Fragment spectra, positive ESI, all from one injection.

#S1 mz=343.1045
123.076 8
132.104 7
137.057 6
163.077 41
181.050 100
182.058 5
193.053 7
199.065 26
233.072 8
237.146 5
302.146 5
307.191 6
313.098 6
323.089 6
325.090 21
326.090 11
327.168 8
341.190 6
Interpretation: Ion formula probably C15H19O9+. A better scan would help confirm this. Retention time: 197 s.
Peak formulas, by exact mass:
- 181.050: C9H9O4+ loss of C6H10O5
- 325.090: C15H17O8+ loss of H2O

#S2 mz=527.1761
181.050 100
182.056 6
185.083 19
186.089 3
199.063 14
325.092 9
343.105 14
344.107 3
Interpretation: [M+H]+ of C24H30O13; a weak lead is COc1cc(C(=O)OCC2OC(Oc3cc(OC)c(OC)c(OC)c3)C(O)C(O)C2O)cc(OC)c1O or something close to it. Likely class: Tannins. Retention time: 198 s.
Candidates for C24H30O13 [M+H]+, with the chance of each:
- COc1cc(C(=O)OCC2OC(Oc3cc(OC)c(OC)c(OC)c3)C(O)C(O)C2O)cc(OC)c1O: 12%
- COc1cc(OC)c(OC2OC(COC(=O)c3cc(OC)c(O)c(OC)c3)C(O)C(O)C2O)c(OC)c1 (in silico): 4%
- something else: 84%
Peak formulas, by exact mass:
- 181.050: C9H9O4+
- 325.092: C15H17O8+

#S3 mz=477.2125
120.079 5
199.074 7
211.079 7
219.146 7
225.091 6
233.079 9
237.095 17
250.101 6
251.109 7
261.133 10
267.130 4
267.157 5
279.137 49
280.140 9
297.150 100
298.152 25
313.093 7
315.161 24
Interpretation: Ion C25H33O9+, likely [M+H]+ of C25H32O9; structure open. Retention time: 198 s.
Peak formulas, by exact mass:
- 199.074: C13H11O2+
- 225.091: C15H13O2+
- 233.079: C13H13O4+
- 237.095: C9H17O7+
- 261.133: C12H21O6+
- 267.157: C15H23O4+
- 279.137: C19H19O2+ loss of C6H14O7
- 297.150: C19H21O3+ loss of C6H12O6
- 313.093: C14H17O8+ loss of C11H16O

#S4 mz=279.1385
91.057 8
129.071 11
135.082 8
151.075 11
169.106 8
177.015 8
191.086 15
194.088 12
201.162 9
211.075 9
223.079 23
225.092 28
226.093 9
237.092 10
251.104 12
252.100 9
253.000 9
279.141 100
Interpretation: Losses from the precursor: C3H6 to 237.092, C5H8 to 211.075. By mass alone: 135.082 C9H11O+. Formula: undetermined. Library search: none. Retention time: 199 s.

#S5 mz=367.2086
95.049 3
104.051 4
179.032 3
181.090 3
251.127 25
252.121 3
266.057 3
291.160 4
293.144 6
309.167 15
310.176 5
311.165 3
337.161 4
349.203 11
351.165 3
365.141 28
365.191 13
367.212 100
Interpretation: Ion formula probably C18H32NaO6+. A better scan would help confirm this. Retention time: 201 s.

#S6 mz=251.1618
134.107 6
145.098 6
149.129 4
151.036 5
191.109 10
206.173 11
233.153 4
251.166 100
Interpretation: Ion formula probably C15H23O3+. A better scan would help confirm this. Retention time: 203 s.

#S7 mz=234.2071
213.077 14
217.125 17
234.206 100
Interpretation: Ion formula probably C12H28NO3+. A better scan would help confirm this. Retention time: 204 s.

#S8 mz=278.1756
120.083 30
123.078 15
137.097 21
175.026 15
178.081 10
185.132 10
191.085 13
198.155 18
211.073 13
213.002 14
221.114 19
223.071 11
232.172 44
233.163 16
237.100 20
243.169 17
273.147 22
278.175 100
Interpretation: Ion formula probably C16H24NO3+. A better scan would help confirm this. Much of the strong signal is not assigned to this ion. Retention time: 205 s.

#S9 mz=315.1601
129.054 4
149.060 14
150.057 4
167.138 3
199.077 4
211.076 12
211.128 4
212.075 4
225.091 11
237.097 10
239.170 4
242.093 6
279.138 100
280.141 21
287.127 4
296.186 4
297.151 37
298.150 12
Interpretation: Ion formula probably C19H23O4+. Retention time: 206 s.
Peak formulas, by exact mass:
- 149.060: C9H9O2+ loss of C10H14O2
- 211.076: C14H11O2+ loss of C5H12O2
- 225.091: C15H13O2+ loss of C4H10O2
- 279.138: C19H19O2+ loss of 2 H2O

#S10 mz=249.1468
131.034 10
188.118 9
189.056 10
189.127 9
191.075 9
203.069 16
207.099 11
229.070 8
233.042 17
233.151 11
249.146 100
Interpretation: Ion formula C13H22NaO3+; adduct and structure open. A better scan would help confirm this. Retention time: 209 s.

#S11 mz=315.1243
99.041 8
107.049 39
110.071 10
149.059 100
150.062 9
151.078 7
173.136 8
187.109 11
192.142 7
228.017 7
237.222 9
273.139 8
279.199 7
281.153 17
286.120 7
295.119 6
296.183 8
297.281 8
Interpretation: Ion C18H19O5+, likely [M+H]+ of C18H18O5; structure open. A better scan would help confirm this. Retention time: 209 s.
Candidates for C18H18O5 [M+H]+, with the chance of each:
- Diethylene glycol dibenzoate, O=C(OCCOCCOC(=O)c1ccccc1)c1ccccc1: 14%
- COc1ccc2c(c1)OC1c3cc(OC)c(OC)cc3OCC21: 5%
- something else: 81%
Peak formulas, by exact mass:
- 107.049: C7H7O+
- 149.059: C9H9O2+ loss of C9H10O3

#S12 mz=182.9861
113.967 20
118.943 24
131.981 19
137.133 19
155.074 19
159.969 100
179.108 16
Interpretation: Reads as inorganic or metal-containing ion. A better scan would help confirm this. Retention time: 211 s.

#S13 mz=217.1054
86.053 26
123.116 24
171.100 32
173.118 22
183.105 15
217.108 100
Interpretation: Ion formula probably C10H17O5+. A better scan would help confirm this. Retention time: 213 s.
Candidates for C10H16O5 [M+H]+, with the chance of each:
- 5-oxodecanedioic acid, O=C(O)CCCCC(=O)CCCC(=O)O: 10%
- something else: 90%
Peak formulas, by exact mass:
- 171.100: C9H15O3+ loss of CH2O2
- 173.118: C9H17O3+ loss of CO2
- 217.108: C10H17O5+ (precursor)

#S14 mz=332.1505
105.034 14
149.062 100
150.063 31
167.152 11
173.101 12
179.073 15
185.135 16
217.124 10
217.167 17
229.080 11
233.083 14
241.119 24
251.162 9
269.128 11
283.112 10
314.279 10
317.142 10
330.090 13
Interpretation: Ion formula probably C18H22NO5+. A better scan would help confirm this. Much of the strong signal is not assigned to this ion. Retention time: 213 s.

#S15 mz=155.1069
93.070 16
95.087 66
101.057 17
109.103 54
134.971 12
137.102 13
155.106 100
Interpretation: Ion formula C9H15O2+; adduct and structure open. A better scan would help confirm this. Retention time: 215 s.

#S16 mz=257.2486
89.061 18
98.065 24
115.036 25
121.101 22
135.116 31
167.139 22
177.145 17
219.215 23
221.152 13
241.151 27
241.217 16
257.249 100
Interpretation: Ion formula probably C16H33O2+. A better scan would help confirm this. Retention time: 215 s.

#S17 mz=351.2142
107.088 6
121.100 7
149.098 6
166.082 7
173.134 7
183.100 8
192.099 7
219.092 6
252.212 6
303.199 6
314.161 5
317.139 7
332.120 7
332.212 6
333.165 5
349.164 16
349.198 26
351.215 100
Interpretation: Ion formula C20H31O5+; adduct and structure open. A better scan would help confirm this. Retention time: 216 s.

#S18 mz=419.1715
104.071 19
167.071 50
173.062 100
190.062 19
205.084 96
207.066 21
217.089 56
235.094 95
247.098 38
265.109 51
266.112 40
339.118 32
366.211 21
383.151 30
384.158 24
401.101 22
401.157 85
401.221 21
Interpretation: Ion formula probably C22H27O8+. Much of the strong signal is not assigned to this ion. Retention time: 217 s.

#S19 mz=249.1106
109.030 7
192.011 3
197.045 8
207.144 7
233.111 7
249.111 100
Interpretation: Ion formula probably C12H18NaO4+. A better scan would help confirm this. Retention time: 222 s.

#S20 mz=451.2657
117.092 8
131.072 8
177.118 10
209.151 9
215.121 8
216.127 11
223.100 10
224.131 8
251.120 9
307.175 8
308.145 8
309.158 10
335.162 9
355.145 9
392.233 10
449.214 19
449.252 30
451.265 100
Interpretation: By mass alone: 117.092 C6H13O2+. Formula: undetermined. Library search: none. Retention time: 223 s.

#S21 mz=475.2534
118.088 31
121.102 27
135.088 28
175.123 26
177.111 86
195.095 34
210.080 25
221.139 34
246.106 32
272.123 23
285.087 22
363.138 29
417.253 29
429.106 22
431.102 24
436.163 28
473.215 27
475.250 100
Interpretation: Ion formula probably C21H40NaO10+. This ion alone may not settle the call. Retention time: 225 s.

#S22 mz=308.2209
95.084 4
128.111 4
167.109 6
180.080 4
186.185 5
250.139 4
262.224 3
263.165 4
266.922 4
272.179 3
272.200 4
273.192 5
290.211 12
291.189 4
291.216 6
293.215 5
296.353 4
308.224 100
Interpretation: Ion formula probably C18H30NO3+. Retention time: 225 s.

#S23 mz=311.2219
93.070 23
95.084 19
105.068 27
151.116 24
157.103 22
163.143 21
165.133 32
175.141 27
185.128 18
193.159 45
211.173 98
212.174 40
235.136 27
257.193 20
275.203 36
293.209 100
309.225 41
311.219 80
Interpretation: Ion C18H31O4+, likely [M+H]+ of C18H30O4; structure open. Much of the strong signal is not assigned to this ion. Retention time: 227 s.

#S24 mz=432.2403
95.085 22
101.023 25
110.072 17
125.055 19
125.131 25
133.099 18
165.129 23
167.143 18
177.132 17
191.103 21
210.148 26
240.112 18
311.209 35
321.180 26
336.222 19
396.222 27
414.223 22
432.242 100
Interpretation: Losses from the precursor: 2 H2O to 396.222. By mass alone: 101.023 C4H5O3+, 95.085 C7H11+. Formula: undetermined. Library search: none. Retention time: 227 s.

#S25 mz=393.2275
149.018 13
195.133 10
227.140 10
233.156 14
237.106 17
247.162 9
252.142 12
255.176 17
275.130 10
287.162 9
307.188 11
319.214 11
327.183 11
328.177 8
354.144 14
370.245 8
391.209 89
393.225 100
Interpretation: Ion formula probably C20H34NaO6+. A better scan would help confirm this. Retention time: 228 s.

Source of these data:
Sample origin: Homo sapiens
Instrument: maXis
Preparation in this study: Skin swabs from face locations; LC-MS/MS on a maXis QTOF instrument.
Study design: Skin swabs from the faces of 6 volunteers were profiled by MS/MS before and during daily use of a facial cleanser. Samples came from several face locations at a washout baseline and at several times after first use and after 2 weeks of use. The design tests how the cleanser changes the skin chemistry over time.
Run details: material: facial skin swab; treatment: Colgate facial cleanser; time: day 1, 4 hours after first use
Study: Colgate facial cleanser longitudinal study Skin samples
